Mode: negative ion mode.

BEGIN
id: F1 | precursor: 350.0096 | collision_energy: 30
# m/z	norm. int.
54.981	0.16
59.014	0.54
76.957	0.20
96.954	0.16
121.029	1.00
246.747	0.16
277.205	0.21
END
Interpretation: No annotation. Elutes at 1521 s.

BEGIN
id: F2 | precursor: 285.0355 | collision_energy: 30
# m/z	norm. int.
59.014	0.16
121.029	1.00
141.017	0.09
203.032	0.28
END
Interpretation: Tentative composition C22H5O-. Possibly formed in the source. The spectrum may be mixed. Elutes at 1522 s.

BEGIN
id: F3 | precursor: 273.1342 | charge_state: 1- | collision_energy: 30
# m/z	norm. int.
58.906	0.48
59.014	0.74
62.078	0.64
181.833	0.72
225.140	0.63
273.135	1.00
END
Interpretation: Tentative composition C13H21O6-. Much of the strong signal is not assigned to this ion. Elutes at 1521 s.

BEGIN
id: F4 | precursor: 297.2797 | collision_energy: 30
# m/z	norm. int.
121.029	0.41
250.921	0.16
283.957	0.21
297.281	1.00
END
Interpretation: The ion is C19H37O2-. The spectrum may be mixed. Elutes at 1518 s.

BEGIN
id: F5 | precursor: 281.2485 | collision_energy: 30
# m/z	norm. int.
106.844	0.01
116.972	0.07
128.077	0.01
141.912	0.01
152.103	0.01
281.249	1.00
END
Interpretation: Tentative composition C18H33O2-. This scan alone may not settle the call. Elutes at 1521 s.

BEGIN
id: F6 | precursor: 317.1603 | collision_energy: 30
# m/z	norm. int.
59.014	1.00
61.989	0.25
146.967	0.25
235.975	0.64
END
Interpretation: Tentative composition C15H25O7-. This scan alone may not settle the call. Much of the strong signal is not assigned to this ion. The spectrum may be mixed. Elutes at 1515 s.

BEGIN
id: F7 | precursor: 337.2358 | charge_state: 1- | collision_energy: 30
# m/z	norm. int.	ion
55.032	0.09
59.014	0.18	C2H3O2-
61.989	0.10
68.012	0.09
255.233	1.00	C16H31O2- loss of C2H3NaO2
337.239	0.09	C18H34NaO4- (precursor)
END
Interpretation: Tentative composition C18H34NaO4-. This ion alone may not settle the call. Elutes at 1520 s.

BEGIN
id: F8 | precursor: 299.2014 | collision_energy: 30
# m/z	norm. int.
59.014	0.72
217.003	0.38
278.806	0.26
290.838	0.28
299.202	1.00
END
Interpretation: Tentative composition C20H27O2-. The spectrum may be mixed. Elutes at 1522 s.

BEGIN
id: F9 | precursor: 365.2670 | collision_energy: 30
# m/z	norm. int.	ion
53.080	0.05
59.014	0.09	C2H3O2-
118.969	0.10
119.947	0.17
283.265	1.00	C18H35O2- loss of C2H3NaO2
365.269	0.14	C20H38NaO4- (precursor)
END
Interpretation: Tentative composition C20H38NaO4-. This ion alone may not settle the call. Elutes at 1521 s.

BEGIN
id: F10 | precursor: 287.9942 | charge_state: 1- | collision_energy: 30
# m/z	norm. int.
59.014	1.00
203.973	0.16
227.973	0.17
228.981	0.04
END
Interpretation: Mass differences fit C2H4O2 to 227.973. Tentative formulas, best first: C8H8N3O5P2- 0.64. The first would be C8H9N3O5P2 as [M-H]-. Assuming C8H8N3O5P2-: fragment formulas: 227.973 C6H4N3O3P2-, 203.973 C4H4N3O3P2-, 59.014 C2H3O2-. Elutes at 1519 s.

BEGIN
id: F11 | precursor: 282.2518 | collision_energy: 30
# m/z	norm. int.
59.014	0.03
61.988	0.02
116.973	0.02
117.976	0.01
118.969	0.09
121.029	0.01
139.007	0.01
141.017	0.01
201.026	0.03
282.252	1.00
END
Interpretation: Tentative composition C18H33O2-. The selected precursor is its M+1 isotope peak. Elutes at 1519 s.

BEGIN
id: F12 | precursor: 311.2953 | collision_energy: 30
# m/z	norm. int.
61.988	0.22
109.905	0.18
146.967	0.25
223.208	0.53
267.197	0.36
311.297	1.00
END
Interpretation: Tentative composition C20H39O2-. The spectrum may be mixed. Elutes at 1518 s.

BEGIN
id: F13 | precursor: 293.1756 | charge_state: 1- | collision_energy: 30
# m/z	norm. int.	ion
59.014	0.11	C2H3O2-
61.988	0.26
166.062	0.12
192.116	0.13	C12H16O2-•
193.160	1.00	C13H21O-
208.073	0.24
221.154	0.12	C14H21O2- loss of C3H4O2
236.105	0.13	C13H16O4-•
249.184	0.53
293.177	0.68	C17H25O4- (precursor)
END
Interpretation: The ion is C17H25O4-. This scan alone may not settle the call. Elutes at 1522 s.

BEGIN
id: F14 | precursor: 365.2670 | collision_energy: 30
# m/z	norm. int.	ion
59.014	0.11	C2H3O2-
79.086	0.04
118.970	0.10
119.947	0.13
283.264	1.00	C18H35O2- loss of C2H3NaO2
306.973	0.06
362.789	0.05
365.267	0.17	C20H38NaO4- (precursor)
END
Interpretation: Tentative composition C20H38NaO4-. This ion alone may not settle the call. Elutes at 1516 s.

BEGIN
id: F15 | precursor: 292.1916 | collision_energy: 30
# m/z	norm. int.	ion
59.014	0.48	C2H3O2-
61.988	1.00
87.883	0.20
193.160	0.49	C13H21O- loss of C4H5NO2
224.167	0.21
236.109	0.23
248.203	0.66
END
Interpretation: Tentative composition C17H26NO3-. This ion alone may not settle the call. The spectrum may be mixed. Elutes at 1520 s.

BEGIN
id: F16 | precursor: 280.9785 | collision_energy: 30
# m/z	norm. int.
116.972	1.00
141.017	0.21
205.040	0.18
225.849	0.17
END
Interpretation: Reads as inorganic or metal-containing ion. The spectrum may be mixed. Elutes at 1520 s.

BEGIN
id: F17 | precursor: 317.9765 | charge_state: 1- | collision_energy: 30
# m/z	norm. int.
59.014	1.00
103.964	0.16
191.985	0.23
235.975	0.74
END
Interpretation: Likely salt cluster ion: C6H11NO8PNaK-. This scan alone may not settle the call. Elutes at 1517 s.

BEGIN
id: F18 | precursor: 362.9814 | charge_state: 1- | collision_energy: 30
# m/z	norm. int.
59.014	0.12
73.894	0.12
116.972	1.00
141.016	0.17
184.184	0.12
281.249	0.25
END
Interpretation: Likely salt cluster ion: C8H12O8ClNa4-. Elutes at 1519 s.

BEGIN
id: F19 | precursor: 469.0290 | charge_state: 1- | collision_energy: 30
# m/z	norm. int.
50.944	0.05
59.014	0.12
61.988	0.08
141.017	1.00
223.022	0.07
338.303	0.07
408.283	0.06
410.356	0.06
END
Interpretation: Likely salt cluster ion: C12H18O12Na5-. Elutes at 1517 s.

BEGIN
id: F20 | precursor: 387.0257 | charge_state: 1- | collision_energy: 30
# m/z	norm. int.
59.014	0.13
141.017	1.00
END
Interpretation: Likely salt cluster ion: C10H15O10Na4-. Elutes at 1518 s.

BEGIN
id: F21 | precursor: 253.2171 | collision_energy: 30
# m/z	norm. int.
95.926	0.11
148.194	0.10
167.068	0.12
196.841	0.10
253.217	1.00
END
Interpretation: The ion is C16H29O2-. This scan alone may not settle the call. Elutes at 1520 s.

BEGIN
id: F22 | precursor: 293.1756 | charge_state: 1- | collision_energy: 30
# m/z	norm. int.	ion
59.014	0.11	C2H3O2-
61.988	0.25
166.062	0.16
192.116	0.13	C12H16O2-•
193.160	1.00	C13H21O-
208.073	0.25
221.155	0.10	C14H21O2- loss of C3H4O2
236.105	0.13	C13H16O4-•
249.184	0.52
293.177	0.71	C17H25O4- (precursor)
END
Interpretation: The ion is C17H25O4-. This scan alone may not settle the call. Elutes at 1517 s.

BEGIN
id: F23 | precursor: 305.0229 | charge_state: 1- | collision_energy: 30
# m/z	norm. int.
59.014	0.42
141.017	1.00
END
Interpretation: Likely salt cluster ion: C8H12O8Na3-. Elutes at 1518 s.

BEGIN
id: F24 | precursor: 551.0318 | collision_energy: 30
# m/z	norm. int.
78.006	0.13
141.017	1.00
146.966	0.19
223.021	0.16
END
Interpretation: Likely salt cluster ion: C14H21O14Na6-. Elutes at 1517 s.

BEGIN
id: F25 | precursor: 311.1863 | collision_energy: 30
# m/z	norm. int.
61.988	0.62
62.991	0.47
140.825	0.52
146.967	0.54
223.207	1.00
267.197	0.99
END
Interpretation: Tentative composition C17H27O5-. This scan alone may not settle the call. The spectrum may be mixed. Elutes at 1519 s.

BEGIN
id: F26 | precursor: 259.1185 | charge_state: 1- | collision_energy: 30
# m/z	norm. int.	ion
61.895	0.26
64.963	0.23
115.063	0.25
121.030	1.00	C7H5O2-
259.118	0.46	C12H19O6- (precursor)
END
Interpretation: Tentative composition C12H19O6-. Elutes at 1519 s.

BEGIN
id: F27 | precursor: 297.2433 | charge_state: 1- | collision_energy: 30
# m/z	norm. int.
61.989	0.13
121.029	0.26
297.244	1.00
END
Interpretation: Tentative composition C18H33O3-. This scan alone may not settle the call. The spectrum may be mixed. Elutes at 1520 s.

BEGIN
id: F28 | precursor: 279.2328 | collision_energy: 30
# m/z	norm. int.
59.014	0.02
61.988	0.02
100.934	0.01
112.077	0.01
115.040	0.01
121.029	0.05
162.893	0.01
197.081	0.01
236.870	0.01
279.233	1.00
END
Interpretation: The ion is C18H31O2-. Elutes at 1517 s.

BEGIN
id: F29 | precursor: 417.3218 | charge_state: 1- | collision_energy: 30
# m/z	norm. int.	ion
59.014	1.00	C2H3O2-
63.032	0.12
125.839	0.13
154.092	0.15
214.032	0.15
241.175	0.12
END
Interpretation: Tentative composition C23H45O6-. Elutes at 1521 s.

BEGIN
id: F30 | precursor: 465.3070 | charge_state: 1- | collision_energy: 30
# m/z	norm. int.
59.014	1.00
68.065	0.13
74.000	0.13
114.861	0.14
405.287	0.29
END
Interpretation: Mass differences fit C2H4O2 to 405.287. Elutes at 1520 s.

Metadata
Source: Caenorhabditis elegans
Acquired on: Thermo Orbitrap ID-X Tribrid
Preparation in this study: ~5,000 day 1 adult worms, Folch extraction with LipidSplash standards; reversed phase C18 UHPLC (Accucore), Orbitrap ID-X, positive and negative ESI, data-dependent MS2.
Sample: method: negative mode lipidomics, C18; medium: NGM plates with OP50, 51 mM NaCl; material: whole worms (day 1 adults); time: day 1 adult; genotype: wild type
Project: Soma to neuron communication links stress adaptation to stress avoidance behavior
